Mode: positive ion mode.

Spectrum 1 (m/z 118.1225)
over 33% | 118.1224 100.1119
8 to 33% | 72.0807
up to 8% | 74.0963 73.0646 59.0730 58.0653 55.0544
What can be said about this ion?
[M+H]+ of C6H15NO, probably N,N-Diethylethanolamine, CCN(CC)CCO. tR 543 s.
Peak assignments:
118.1224: C6H16NO+ precursor
100.1119: C6H14N+ loss of H2O
74.0963: C4H12N+ loss of C2H4O
72.0807: C4H10N+ loss of C2H6O
58.0653: C3H8N+ loss of C3H8O
Possible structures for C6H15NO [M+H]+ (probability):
N,N-Diethylethanolamine, CCN(CC)CCO (0.89)
other (0.11)

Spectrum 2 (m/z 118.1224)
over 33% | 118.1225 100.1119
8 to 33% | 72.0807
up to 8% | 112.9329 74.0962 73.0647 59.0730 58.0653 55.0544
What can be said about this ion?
[M+H]+ of C6H15NO, probably N,N-Diethylethanolamine, CCN(CC)CCO. tR 559 s.
Peak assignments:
118.1225: C6H16NO+ precursor
100.1119: C6H14N+ loss of H2O
74.0962: C4H12N+ loss of C2H4O
73.0647: C4H9O+ loss of C2H7N
72.0807: C4H10N+ loss of C2H6O
58.0653: C3H8N+ loss of C3H8O
55.0544: C4H7+ loss of C2H9NO
Possible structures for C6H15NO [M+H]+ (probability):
N,N-Diethylethanolamine, CCN(CC)CCO (0.89)
other (0.11)

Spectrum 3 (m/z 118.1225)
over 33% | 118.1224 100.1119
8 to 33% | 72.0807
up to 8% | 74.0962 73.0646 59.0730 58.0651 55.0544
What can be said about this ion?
[M+H]+ of C6H15NO, probably N,N-Diethylethanolamine, CCN(CC)CCO. tR 556 s.
Peak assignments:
118.1224: C6H16NO+ precursor
100.1119: C6H14N+ loss of H2O
74.0962: C4H12N+ loss of C2H4O
73.0646: C4H9O+ loss of C2H7N
72.0807: C4H10N+ loss of C2H6O
58.0651: C3H8N+ loss of C3H8O
55.0544: C4H7+ loss of C2H9NO
Possible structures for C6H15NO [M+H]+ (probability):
N,N-Diethylethanolamine, CCN(CC)CCO (0.89)
other (0.11)

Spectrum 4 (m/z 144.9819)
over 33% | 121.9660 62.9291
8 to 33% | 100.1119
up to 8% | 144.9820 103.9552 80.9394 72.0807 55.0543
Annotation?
Reads as inorganic or metal-containing ion. tR 555 s.

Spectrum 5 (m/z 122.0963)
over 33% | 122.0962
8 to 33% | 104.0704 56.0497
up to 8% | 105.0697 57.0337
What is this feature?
The ion is C8H12N+. tR 547 s.
Peak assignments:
122.0962: C8H12N+ precursor
105.0697: C8H9+ loss of NH3
56.0497: C3H6N+ loss of C5H6

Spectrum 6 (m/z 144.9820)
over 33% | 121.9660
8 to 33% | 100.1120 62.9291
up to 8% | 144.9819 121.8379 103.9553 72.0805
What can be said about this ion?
Reads as inorganic or metal-containing ion. tR 571 s.

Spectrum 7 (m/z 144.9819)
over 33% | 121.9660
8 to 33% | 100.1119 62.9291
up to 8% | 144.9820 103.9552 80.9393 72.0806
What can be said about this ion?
Reads as inorganic or metal-containing ion. tR 548 s.

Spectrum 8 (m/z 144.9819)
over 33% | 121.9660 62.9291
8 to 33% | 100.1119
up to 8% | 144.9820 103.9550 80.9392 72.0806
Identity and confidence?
Reads as inorganic or metal-containing ion. tR 544 s.

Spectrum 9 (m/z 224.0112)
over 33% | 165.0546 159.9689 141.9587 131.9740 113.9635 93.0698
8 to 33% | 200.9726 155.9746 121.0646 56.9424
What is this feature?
Reads as inorganic or metal-containing ion. tR 555 s.

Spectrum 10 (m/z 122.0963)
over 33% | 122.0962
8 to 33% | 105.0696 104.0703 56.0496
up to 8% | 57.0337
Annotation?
The ion is C8H12N+. Class: Benzene and substituted derivatives. tR 543 s.
Peak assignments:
122.0962: C8H12N+ precursor
105.0696: C8H9+ loss of NH3
56.0496: C3H6N+ loss of C5H6

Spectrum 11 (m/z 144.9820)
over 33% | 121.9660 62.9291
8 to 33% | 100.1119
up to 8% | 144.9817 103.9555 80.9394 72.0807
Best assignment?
Reads as inorganic or metal-containing ion. tR 561 s.

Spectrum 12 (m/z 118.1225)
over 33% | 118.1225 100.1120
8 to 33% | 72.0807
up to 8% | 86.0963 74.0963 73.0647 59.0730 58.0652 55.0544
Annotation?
[M+H]+ of C6H15NO, probably N,N-Diethylethanolamine, CCN(CC)CCO. tR 550 s.
Peak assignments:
118.1225: C6H16NO+ precursor
100.1120: C6H14N+ loss of H2O
74.0963: C4H12N+ loss of C2H4O
72.0807: C4H10N+ loss of C2H6O
58.0652: C3H8N+ loss of C3H8O
55.0544: C4H7+ loss of C2H9NO
Possible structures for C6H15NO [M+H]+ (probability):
N,N-Diethylethanolamine, CCN(CC)CCO (0.89)
other (0.11)

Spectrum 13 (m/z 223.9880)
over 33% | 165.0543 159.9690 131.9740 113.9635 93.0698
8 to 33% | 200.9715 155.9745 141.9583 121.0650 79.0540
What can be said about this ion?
Reads as inorganic or metal-containing ion. tR 548 s.

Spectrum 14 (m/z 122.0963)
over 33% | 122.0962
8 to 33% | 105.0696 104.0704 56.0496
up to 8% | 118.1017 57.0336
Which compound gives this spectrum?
The ion is C8H12N+. tR 554 s.

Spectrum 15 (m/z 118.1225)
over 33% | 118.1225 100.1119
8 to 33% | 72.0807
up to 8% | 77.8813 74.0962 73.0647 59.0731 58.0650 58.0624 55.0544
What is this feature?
[M+H]+ of C6H15NO, probably N,N-Diethylethanolamine, CCN(CC)CCO. Class: Organonitrogen compounds. tR 547 s.
Peak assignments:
118.1225: C6H16NO+ precursor
100.1119: C6H14N+ loss of H2O
74.0962: C4H12N+ loss of C2H4O
73.0647: C4H9O+ loss of C2H7N
72.0807: C4H10N+ loss of C2H6O
58.0650: C3H8N+ loss of C3H8O
55.0544: C4H7+ loss of C2H9NO
Possible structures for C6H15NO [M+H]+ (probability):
N,N-Diethylethanolamine, CCN(CC)CCO (0.88)
other (0.12)

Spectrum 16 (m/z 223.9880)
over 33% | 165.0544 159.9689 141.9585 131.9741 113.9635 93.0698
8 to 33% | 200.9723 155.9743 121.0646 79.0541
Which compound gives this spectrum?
Reads as inorganic or metal-containing ion. tR 543 s.

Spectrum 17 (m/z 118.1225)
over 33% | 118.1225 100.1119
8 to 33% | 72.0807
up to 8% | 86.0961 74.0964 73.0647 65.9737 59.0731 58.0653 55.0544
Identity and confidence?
[M+H]+ of C6H15NO, probably N,N-Diethylethanolamine, CCN(CC)CCO. tR 553 s.
Peak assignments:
118.1225: C6H16NO+ precursor
100.1119: C6H14N+ loss of H2O
74.0964: C4H12N+ loss of C2H4O
72.0807: C4H10N+ loss of C2H6O
58.0653: C3H8N+ loss of C3H8O
55.0544: C4H7+ loss of C2H9NO
Possible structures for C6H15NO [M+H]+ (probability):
N,N-Diethylethanolamine, CCN(CC)CCO (0.89)
other (0.11)

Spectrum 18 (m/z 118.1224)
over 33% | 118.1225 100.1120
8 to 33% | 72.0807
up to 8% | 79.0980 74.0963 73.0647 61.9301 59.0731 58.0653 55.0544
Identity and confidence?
[M+H]+ of C6H15NO, probably N,N-Diethylethanolamine, CCN(CC)CCO. Class: Organonitrogen compounds. tR 566 s.
Peak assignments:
118.1225: C6H16NO+ precursor
100.1120: C6H14N+ loss of H2O
74.0963: C4H12N+ loss of C2H4O
73.0647: C4H9O+ loss of C2H7N
72.0807: C4H10N+ loss of C2H6O
58.0653: C3H8N+ loss of C3H8O
55.0544: C4H7+ loss of C2H9NO
Possible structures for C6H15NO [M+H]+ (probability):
N,N-Diethylethanolamine, CCN(CC)CCO (0.88)
other (0.12)

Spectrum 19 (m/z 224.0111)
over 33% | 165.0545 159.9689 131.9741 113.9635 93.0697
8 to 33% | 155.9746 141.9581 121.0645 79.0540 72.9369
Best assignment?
Reads as inorganic or metal-containing ion. This scan alone may not settle the call. tR 545 s.

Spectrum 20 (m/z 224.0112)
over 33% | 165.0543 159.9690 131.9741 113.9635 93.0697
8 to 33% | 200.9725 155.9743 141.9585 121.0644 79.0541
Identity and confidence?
Reads as inorganic or metal-containing ion. This scan alone may not settle the call. tR 541 s.

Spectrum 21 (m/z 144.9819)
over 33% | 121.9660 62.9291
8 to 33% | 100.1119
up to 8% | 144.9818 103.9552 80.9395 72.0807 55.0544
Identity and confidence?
Reads as inorganic or metal-containing ion. tR 551 s.

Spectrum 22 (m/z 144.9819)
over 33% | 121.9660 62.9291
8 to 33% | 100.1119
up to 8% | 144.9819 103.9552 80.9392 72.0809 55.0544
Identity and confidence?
Reads as inorganic or metal-containing ion. tR 558 s.

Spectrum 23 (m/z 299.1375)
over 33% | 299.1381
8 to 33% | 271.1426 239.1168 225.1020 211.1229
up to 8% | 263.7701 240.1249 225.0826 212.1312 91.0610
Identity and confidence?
Best ion formula, uncertain: C17H19N2O3+. tR 541 s.
Peak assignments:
299.1381: C17H19N2O3+ precursor
271.1426: C16H19N2O2+ loss of CO
240.1249: C15H16N2O+•
239.1168: C15H15N2O+ loss of C2H4O2
225.1020: C14H13N2O+ loss of C3H6O2
212.1312: C14H16N2+•
211.1229: C14H15N2+ loss of C3H4O3

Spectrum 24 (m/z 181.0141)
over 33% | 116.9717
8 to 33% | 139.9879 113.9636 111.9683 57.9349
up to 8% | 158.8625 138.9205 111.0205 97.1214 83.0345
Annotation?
Reads as inorganic or metal-containing ion. tR 543 s.

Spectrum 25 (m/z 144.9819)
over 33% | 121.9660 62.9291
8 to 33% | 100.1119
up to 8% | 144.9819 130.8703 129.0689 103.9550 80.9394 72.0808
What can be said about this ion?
Reads as inorganic or metal-containing ion. tR 565 s.

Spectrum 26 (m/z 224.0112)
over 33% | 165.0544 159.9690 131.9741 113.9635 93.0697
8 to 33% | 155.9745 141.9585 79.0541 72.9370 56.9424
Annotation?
Reads as inorganic or metal-containing ion. This scan alone may not settle the call. tR 549 s.

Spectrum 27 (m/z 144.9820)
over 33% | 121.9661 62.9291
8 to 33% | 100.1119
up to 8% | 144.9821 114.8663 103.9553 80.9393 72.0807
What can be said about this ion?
Reads as inorganic or metal-containing ion. tR 568 s.

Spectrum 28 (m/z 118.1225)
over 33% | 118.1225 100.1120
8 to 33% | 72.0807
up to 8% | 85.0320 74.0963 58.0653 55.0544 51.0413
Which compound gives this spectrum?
[M+H]+ of C6H15NO, probably N,N-Diethylethanolamine, CCN(CC)CCO. Class: Organonitrogen compounds. tR 572 s.
Peak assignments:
118.1225: C6H16NO+ precursor
100.1120: C6H14N+ loss of H2O
74.0963: C4H12N+ loss of C2H4O
72.0807: C4H10N+ loss of C2H6O
58.0653: C3H8N+ loss of C3H8O
55.0544: C4H7+ loss of C2H9NO
Possible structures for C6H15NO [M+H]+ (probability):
N,N-Diethylethanolamine, CCN(CC)CCO (0.89)
other (0.11)

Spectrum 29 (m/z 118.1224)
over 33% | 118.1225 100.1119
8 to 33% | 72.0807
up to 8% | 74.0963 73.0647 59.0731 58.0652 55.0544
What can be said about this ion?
[M+H]+ of C6H15NO, probably N,N-Diethylethanolamine, CCN(CC)CCO. Class: Organonitrogen compounds. tR 563 s.
Peak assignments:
118.1225: C6H16NO+ precursor
100.1119: C6H14N+ loss of H2O
74.0963: C4H12N+ loss of C2H4O
72.0807: C4H10N+ loss of C2H6O
58.0652: C3H8N+ loss of C3H8O
55.0544: C4H7+ loss of C2H9NO
Possible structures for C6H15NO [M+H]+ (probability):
N,N-Diethylethanolamine, CCN(CC)CCO (0.89)
other (0.11)

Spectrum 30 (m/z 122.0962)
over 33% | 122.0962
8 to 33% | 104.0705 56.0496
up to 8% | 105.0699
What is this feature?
Ion C8H12N+, likely [M+H]+ of C8H11N; structure open. tR 550 s.
Peak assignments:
122.0962: C8H12N+ precursor
105.0699: C8H9+ loss of NH3
56.0496: C3H6N+ loss of C5H6
Possible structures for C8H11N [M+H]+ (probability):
tricyclo[3.2.1.02,4]oct-6-en-3-amine, NC1C2C3C=CC(C3)C12 (0.22)
octa-2,3,6,7-tetraen-1-amine, C=C=CCC=C=CCN (0.06)
4-methylcyclohepta-2,4,6-trien-1-amine, CC1=CC=CC(N)C=C1 (0.06)
Phenethylamine, NCCc1ccccc1 (0.06)
Phenylethylamine, CC(N)c1ccccc1 (0.04)
other (0.56)

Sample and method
Organism or sample type: Mus musculus
Mass spectrometer: Q Exactive
Preparation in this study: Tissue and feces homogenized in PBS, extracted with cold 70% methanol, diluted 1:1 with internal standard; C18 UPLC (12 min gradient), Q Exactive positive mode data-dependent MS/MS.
Extract: 70% methanol
Material: feces
Genotype: heterozygous Baat knockout
Title: BAAT knockout mouse metabolome
